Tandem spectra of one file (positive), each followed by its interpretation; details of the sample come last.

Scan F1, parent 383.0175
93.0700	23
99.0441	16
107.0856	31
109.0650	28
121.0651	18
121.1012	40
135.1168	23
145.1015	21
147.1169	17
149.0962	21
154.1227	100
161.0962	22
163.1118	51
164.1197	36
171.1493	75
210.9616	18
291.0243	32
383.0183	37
Low-mass fragments fit 171.1493 C9H19N2O+, 163.1118 C11H15O+, 154.1227 C9H16NO+, 149.0962 C10H13O+, 147.1169 C11H15+, 145.1015 C11H13+, 135.1168 C10H15+, 121.0651 C8H9O+, 109.0650 C7H9O+, 107.0856 C8H11+, 99.0441 C5H7O2+, 93.0700 C7H9+. Observed at 8.1 min.

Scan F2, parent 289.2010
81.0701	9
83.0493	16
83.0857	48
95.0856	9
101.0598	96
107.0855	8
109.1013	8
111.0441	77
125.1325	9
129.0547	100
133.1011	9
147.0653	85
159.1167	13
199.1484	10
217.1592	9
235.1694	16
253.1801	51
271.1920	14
[M+H]+ of C15H28O5; a weak lead is 6-(9-hydroxynonoxy)-6-oxohexanoic acid, O=C(O)CCCCC(=O)OCCCCCCCCCO or something close to it. Observed at 8.2 min.
Peaks: 81.0701: C6H9+ | 83.0493: C5H7O+ | 83.0857: C6H11+ | 95.0856: C7H11+ (C8H18O5 lost) | 101.0598: C5H9O2+ (C10H20O3 lost) | 107.0855: C8H11+ (C7H18O5 lost) | 109.1013: C8H13+ (C7H16O5 lost) | 111.0441: C6H7O2+ (C9H22O3 lost) | 125.1325: C9H17+ (C6H12O5 lost) | 129.0547: C6H9O3+ (C9H20O2 lost) | 133.1011: C10H13+ (C5H16O5 lost) | 147.0653: C6H11O4+ (C9H18O lost) | 159.1167: C12H15+ (C3H14O5 lost) | 199.1484: C15H19+ (H10O5 lost) | 217.1592: C15H21O+ (H8O4 lost) | 235.1694: C15H23O2+ (3 H2O lost) | 253.1801: C15H25O3+ (2 H2O lost)
Possible structures for C15H28O5 [M+H]+ (probability): 6-(9-hydroxynonoxy)-6-oxohexanoic acid, O=C(O)CCCCC(=O)OCCCCCCCCCO, p=0.37 | not listed, p=0.63

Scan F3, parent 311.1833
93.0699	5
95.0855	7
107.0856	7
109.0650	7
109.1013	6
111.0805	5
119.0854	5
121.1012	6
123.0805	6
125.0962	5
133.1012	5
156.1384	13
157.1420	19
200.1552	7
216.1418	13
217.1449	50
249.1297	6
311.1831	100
Composition C15H28NaO5+; not identified further. Another ion of the same compound would help confirm this. Observed at 8.2 min.

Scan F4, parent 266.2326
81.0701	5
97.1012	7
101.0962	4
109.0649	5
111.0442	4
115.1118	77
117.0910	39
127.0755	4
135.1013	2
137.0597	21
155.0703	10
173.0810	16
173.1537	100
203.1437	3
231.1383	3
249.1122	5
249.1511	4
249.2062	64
Tentatively Tri(propylene glycol) butyl ether, CCCCOCC(C)OCC(C)OCC(C)O (C13H28O4, [M+NH4]+). Class: Organooxygen compounds. Observed at 8.2 min.
Peaks: 81.0701: C6H9+ (C7H23NO4 lost) | 97.1012: C7H13+ (C6H19NO4 lost) | 109.0649: C7H9O+ (C6H23NO3 lost) | 115.1118: C7H15O+ (C6H17NO3 lost) | 117.0910: C6H13O2+ (C7H19NO2 lost) | 173.1537: C10H21O2+ (C3H11NO2 lost) | 249.2062: C13H29O4+ (NH3 lost)
Possible structures for C13H28O4 [M+NH4]+ (probability): Tri(propylene glycol) butyl ether, CCCCOCC(C)OCC(C)OCC(C)O, p=0.69 | 3-[3-(3-butoxypropoxy)propoxy]propan-1-ol, CCCCOCCCOCCCOCCCO, p=0.08 | not listed, p=0.23

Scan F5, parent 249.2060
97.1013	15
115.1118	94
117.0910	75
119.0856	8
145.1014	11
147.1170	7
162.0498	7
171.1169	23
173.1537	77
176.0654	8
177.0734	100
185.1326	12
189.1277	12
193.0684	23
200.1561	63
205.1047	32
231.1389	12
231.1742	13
C13H29O4+; most likely C13H28O4 as [M+H]+. No structure assigned. Observed at 8.2 min.

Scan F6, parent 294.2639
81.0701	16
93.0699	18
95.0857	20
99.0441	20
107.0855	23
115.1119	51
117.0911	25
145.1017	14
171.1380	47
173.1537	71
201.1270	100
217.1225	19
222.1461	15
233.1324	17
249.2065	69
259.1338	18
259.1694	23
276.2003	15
C15H36NO4+; most likely C15H32O4 as [M+NH4]+. No structure assigned. Observed at 8.2 min.

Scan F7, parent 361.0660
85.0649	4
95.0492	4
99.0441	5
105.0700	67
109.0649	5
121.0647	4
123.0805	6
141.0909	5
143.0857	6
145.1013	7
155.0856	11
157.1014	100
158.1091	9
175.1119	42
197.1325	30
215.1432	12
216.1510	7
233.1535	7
Formula candidates: C16H18BrN4O+ (81% of fragment height). Low-mass fragments fit 157.1014 C12H13+, 155.0856 C12H11+, 145.1013 C11H13+, 143.0857 C11H11+, 141.0909 C8H13O2+, 123.0805 C8H11O+, 109.0649 C7H9O+, 105.0700 C8H9+. Observed at 8.2 min.

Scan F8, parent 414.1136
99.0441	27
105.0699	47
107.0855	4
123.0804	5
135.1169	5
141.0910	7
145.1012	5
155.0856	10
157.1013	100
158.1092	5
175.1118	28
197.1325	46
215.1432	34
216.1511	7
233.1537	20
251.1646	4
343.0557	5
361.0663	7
Formula candidates: C19H25ClNO5S+ (100% of fragment height); C16H20N3O10+ (91% of fragment height). Low-mass fragments fit 157.1013 C12H13+, 155.0856 C12H11+, 145.1012 C11H13+, 141.0910 C8H13O2+, 135.1169 C10H15+, 123.0804 C8H11O+, 105.0699 C8H9+, 99.0441 C5H7O2+. Observed at 8.3 min.

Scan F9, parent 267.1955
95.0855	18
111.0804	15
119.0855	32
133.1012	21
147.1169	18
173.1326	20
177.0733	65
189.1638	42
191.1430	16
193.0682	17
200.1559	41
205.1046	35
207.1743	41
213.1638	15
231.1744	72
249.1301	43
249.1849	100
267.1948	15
C16H27O3+; most likely C16H26O3 as [M+H]+. No structure assigned. Observed at 8.3 min.
Peaks: 95.0855: C7H11+ (C9H16O3 lost) | 111.0804: C7H11O+ (C9H16O2 lost) | 119.0855: C9H11+ (C7H16O3 lost) | 133.1012: C10H13+ (C6H14O3 lost) | 147.1169: C11H15+ (C5H12O3 lost) | 173.1326: C13H17+ (C3H10O3 lost) | 189.1638: C14H21+ (C2H6O3 lost) | 191.1430: C13H19O+ (C3H8O2 lost) | 200.1559: C15H20+• | 207.1743: C14H23O+ (C2H4O2 lost) | 213.1638: C16H21+ (3 H2O lost) | 231.1744: C16H23O+ (2 H2O lost) | 249.1849: C16H25O2+ (H2O lost) | 267.1948: C16H27O3+ precursor

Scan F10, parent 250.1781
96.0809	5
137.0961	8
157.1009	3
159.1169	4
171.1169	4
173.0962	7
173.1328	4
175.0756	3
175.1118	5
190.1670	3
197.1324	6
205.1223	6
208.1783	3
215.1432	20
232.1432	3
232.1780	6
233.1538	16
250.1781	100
Composition C13H25NNaO2+; not identified further. Another ion of the same compound would help confirm this. Observed at 8.3 min.

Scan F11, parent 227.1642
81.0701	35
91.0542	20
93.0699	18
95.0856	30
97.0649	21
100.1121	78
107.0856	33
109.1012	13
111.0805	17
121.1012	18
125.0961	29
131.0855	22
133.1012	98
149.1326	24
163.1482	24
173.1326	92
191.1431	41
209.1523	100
C13H23O3+; most likely C13H22O3 as [M+H]+. No structure assigned. Observed at 8.3 min.
Peaks: 81.0701: C6H9+ (C7H14O3 lost) | 91.0542: C7H7+ (C6H16O3 lost) | 93.0699: C7H9+ (C6H14O3 lost) | 95.0856: C7H11+ (C6H12O3 lost) | 97.0649: C6H9O+ (C7H14O2 lost) | 107.0856: C8H11+ (C5H12O3 lost) | 109.1012: C8H13+ (C5H10O3 lost) | 111.0805: C7H11O+ (C6H12O2 lost) | 125.0961: C8H13O+ (C5H10O2 lost) | 131.0855: C10H11+ (C3H12O3 lost) | 133.1012: C10H13+ (C3H10O3 lost) | 149.1326: C11H17+ (C2H6O3 lost) | 163.1482: C12H19+ (CH2O2 + H2O lost) | 173.1326: C13H17+ (3 H2O lost) | 191.1431: C13H19O+ (2 H2O lost)
Possible structures for C13H22O3 [M+H]+ (probability): tridecane-2,7,12-trione, CC(=O)CCCCC(=O)CCCCC(C)=O, p=0.19 | not listed, p=0.81

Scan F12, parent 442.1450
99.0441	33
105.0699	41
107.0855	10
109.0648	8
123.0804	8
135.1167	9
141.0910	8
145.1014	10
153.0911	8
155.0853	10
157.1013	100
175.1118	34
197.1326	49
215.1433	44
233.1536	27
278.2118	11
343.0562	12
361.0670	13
Formula candidates: C27H21FNO4+ (96% of fragment height); C21H29ClNO5S+ (100% of fragment height). Low-mass fragments fit 157.1013 C12H13+, 155.0853 C12H11+, 153.0911 C9H13O2+, 145.1014 C11H13+, 141.0910 C8H13O2+, 135.1167 C10H15+, 123.0804 C8H11O+, 109.0648 C7H9O+, 107.0855 C8H11+, 105.0699 C8H9+, 99.0441 C5H7O2+. Observed at 8.3 min.

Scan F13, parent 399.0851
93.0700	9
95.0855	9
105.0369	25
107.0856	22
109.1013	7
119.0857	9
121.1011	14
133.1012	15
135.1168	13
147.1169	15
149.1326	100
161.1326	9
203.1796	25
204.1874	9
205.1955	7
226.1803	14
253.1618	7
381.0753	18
Formula candidates: C16H19N2O8S+ (77% of fragment height). Precursor loses H2O to 381.0753. Low-mass fragments fit 161.1326 C12H17+, 149.1326 C11H17+, 147.1169 C11H15+, 135.1168 C10H15+, 133.1012 C10H13+, 119.0857 C9H11+, 109.1013 C8H13+, 107.0856 C8H11+, 95.0855 C7H11+, 93.0700 C7H9+. Observed at 8.3 min.

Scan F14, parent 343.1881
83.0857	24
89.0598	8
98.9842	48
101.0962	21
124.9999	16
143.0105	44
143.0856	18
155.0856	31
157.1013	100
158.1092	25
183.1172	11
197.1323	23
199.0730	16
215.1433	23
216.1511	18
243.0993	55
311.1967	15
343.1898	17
[M+H]+ of C14H31O7P; a weak lead is bis(2-butoxyethyl) 2-hydroxyethyl phosphate, CCCCOCCOP(=O)(OCCO)OCCOCCCC or something close to it. Observed at 8.3 min.
Peaks: 83.0857: C6H11+ | 89.0598: C4H9O2+ | 98.9842: H4O4P+ | 101.0962: C6H13O+ | 124.9999: C2H6O4P+ | 143.0105: C2H8O5P+ | 143.0856: C11H11+ | 155.0856: C12H11+ (C2H21O7P lost) | 157.1013: C12H13+ (C2H19O7P lost) | 158.1092: C12H14+• | 183.1172: C14H15+ (H17O7P lost) | 199.0730: C6H16O5P+ (C8H16O2 lost) | 243.0993: C8H20O6P+ (C6H12O lost) | 343.1898: C14H32O7P+ precursor
Possible structures for C14H31O7P [M+H]+ (probability): bis(2-butoxyethyl) 2-hydroxyethyl phosphate, CCCCOCCOP(=O)(OCCO)OCCOCCCC, p=0.27 | not listed, p=0.73

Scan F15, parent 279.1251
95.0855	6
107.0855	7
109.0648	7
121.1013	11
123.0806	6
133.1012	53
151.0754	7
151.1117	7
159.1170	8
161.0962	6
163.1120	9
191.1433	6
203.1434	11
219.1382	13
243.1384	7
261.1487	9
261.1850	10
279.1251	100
Low-mass fragments fit 163.1120 C11H15O+, 159.1170 C12H15+, 151.1117 C10H15O+, 133.1012 C10H13+, 123.0806 C8H11O+, 109.0648 C7H9O+, 107.0855 C8H11+, 95.0855 C7H11+. Observed at 8.4 min.

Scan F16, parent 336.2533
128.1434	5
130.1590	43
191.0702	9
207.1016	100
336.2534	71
Best ion formula, uncertain: C20H34NO3+. Observed at 8.4 min.
Peaks: 128.1434: C8H18N+ | 130.1590: C8H20N+ | 207.1016: C12H15O3+ (C8H19N lost) | 336.2534: C20H34NO3+ precursor

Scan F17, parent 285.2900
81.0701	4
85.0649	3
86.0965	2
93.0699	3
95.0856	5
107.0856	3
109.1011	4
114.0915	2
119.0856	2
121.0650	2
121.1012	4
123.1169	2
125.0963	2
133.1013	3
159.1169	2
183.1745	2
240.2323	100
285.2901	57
Likely N-[3-(Dimethylamino)propyl]dodecanamide, CCCCCCCCCCCC(=O)NCCCN(C)C or a close isomer (C17H36N2O, [M+H]+). Observed at 8.5 min.
Peaks: 81.0701: C6H9+ | 95.0856: C7H11+ (C10H26N2O lost) | 240.2323: C15H30NO+ (C2H7N lost) | 285.2901: C17H37N2O+ precursor
Possible structures for C17H36N2O [M+H]+ (probability): N-[3-(Dimethylamino)propyl]dodecanamide, CCCCCCCCCCCC(=O)NCCCN(C)C, p=0.74 | not listed, p=0.26

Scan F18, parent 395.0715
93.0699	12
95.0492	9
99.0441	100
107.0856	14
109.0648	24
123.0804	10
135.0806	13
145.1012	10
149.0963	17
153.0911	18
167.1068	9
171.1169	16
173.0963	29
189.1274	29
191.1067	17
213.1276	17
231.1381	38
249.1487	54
Low-mass fragments fit 171.1169 C13H15+, 167.1068 C10H15O2+, 153.0911 C9H13O2+, 149.0963 C10H13O+, 145.1012 C11H13+, 135.0806 C9H11O+, 123.0804 C8H11O+, 109.0648 C7H9O+, 107.0856 C8H11+, 99.0441 C5H7O2+, 95.0492 C6H7O+, 93.0699 C7H9+. Observed at 8.5 min.

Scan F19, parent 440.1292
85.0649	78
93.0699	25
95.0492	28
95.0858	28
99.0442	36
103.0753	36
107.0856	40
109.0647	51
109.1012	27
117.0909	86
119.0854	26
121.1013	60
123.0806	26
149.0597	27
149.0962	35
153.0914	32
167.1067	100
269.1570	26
Formula candidates: C27H19FNO4+ (92% of fragment height); C21H27ClNO5S+ (100% of fragment height). Low-mass fragments fit 167.1067 C10H15O2+, 153.0914 C9H13O2+, 149.0962 C10H13O+, 123.0806 C8H11O+, 119.0854 C9H11+, 117.0909 C6H13O2+, 109.1012 C8H13+, 109.0647 C7H9O+, 107.0856 C8H11+, 103.0753 C5H11O2+, 99.0442 C5H7O2+, 95.0858 C7H11+, 95.0492 C6H7O+, 93.0699 C7H9+, 85.0649 C5H9O+. Observed at 8.5 min.

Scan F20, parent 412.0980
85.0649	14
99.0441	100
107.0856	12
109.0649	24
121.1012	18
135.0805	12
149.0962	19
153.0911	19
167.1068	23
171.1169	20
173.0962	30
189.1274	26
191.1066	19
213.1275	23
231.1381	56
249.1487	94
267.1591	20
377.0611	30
Formula candidates: C19H23ClNO5S+ (100% of fragment height). Precursor loses H2O + NH3 to 377.0611. Low-mass fragments fit 171.1169 C13H15+, 167.1068 C10H15O2+, 153.0911 C9H13O2+, 149.0962 C10H13O+, 135.0805 C9H11O+, 109.0649 C7H9O+, 107.0856 C8H11+, 99.0441 C5H7O2+, 85.0649 C5H9O+. Observed at 8.5 min.

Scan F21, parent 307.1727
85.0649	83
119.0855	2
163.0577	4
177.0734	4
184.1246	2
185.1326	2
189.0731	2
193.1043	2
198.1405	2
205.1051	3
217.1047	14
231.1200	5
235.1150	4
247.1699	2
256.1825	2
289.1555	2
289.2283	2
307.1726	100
Best ion formula, uncertain: C18H27O2S+. Observed at 8.5 min.
Peaks: 85.0649: C5H9O+ | 163.0577: C10H11S+ (C8H16O2 lost) | 177.0734: C11H13S+ (C7H14O2 lost) | 217.1047: C14H17S+ (C4H10O2 lost) | 231.1200: C15H19S+ (C3H8O2 lost) | 235.1150: C14H19OS+ (C4H8O lost) | 307.1726: C18H27O2S+ precursor

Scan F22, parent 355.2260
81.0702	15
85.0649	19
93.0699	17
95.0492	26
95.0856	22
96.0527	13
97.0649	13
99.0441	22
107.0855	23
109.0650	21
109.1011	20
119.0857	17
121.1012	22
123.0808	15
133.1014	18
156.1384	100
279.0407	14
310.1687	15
Precursor loses C2H7N to 310.1687. Low-mass fragments fit 156.1384 C9H18NO+, 133.1014 C10H13+, 123.0808 C8H11O+, 119.0857 C9H11+, 109.1011 C8H13+, 109.0650 C7H9O+, 107.0855 C8H11+, 99.0441 C5H7O2+, 97.0649 C6H9O+, 95.0856 C7H11+, 95.0492 C6H7O+, 93.0699 C7H9+, 85.0649 C5H9O+, 81.0702 C6H9+. Observed at 8.5 min.

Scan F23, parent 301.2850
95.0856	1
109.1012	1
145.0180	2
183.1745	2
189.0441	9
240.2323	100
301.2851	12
[M+H]+ of C17H36N2O2; a weak lead is lauramidopropyl dimethylamine oxide, CCCCCCCCCCCC(=O)NCCC[N+](C)(C)[O-] or something close to it. Observed at 8.5 min.
Peaks: 240.2323: C15H30NO+ (C2H7NO lost) | 301.2851: C17H37N2O2+ precursor
Possible structures for C17H36N2O2 [M+H]+ (probability): lauramidopropyl dimethylamine oxide, CCCCCCCCCCCC(=O)NCCC[N+](C)(C)[O-], p=0.62 | not listed, p=0.38

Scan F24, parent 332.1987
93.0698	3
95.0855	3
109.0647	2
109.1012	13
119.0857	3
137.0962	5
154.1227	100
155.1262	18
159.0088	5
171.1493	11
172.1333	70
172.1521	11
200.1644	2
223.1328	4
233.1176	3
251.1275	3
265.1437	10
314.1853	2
Formula candidates: C16H31NO4P+ (75% of fragment height). Low-mass fragments fit 172.1333 C9H18NO2+, 171.1493 C9H19N2O+, 154.1227 C9H16NO+, 109.1012 C8H13+. Observed at 8.5 min.

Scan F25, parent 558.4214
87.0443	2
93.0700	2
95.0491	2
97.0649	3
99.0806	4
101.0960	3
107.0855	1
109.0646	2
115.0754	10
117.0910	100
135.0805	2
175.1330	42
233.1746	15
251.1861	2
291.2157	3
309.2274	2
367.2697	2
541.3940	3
Tentatively PPG (9), CC(O)COC(C)COC(C)COC(C)COC(C)COC(C)COC(C)COC(C)COC(C)CO (C27H56O10, [M+NH4]+). Class: Organooxygen compounds. Observed at 8.5 min.
Peaks: 99.0806: C6H11O+ | 115.0754: C6H11O2+ | 117.0910: C6H13O2+ | 175.1330: C9H19O3+ | 233.1746: C12H25O4+
Possible structures for C27H56O10 [M+NH4]+ (probability): PPG (9), CC(O)COC(C)COC(C)COC(C)COC(C)COC(C)COC(C)COC(C)COC(C)CO, p=0.66 | not listed, p=0.34

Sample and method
Source given for the study: environmental samples
Acquired on: Q Exactive
Study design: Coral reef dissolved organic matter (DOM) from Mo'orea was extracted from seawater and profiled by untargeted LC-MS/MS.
Setting: coral reef, Mo'orea
Method: Q Exactive LC-MS/MS, PPL extract
Material: seawater DOM (PPL extract)
Data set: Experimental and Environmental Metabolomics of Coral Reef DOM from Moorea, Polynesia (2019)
